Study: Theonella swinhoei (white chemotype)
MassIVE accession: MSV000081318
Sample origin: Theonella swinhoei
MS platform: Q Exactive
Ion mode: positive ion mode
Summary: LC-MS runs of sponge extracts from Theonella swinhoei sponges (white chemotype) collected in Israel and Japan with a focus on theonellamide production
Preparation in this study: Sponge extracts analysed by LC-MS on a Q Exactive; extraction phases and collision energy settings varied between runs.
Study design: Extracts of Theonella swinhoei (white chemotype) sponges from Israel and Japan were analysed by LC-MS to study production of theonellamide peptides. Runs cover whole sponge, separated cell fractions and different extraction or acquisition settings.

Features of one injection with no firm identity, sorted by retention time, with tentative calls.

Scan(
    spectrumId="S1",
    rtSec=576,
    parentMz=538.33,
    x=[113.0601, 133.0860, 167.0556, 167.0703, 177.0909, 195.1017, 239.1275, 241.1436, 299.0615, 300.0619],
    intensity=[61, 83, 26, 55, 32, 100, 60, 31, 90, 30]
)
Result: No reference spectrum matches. No formula scored well. Small ions: 113.0601 C6H9O2+.

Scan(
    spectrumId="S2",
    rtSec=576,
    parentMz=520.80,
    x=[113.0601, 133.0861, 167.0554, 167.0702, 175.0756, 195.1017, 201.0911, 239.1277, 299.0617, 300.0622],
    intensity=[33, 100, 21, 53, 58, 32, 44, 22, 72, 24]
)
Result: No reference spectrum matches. No formula scored well. Small ions: 113.0601 C6H9O2+.

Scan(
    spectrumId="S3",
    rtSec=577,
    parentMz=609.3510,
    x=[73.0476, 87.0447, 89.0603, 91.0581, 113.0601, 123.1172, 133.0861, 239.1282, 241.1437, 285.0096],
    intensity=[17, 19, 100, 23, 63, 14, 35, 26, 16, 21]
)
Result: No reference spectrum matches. No formula scored well. Small ions: 123.1172 C9H15+, 113.0601 C6H9O2+, 89.0603 C4H9O2+, 87.0447 C4H7O2+. Often a marker: 89.0603 (polyethylene glycol unit); isomers are possible.
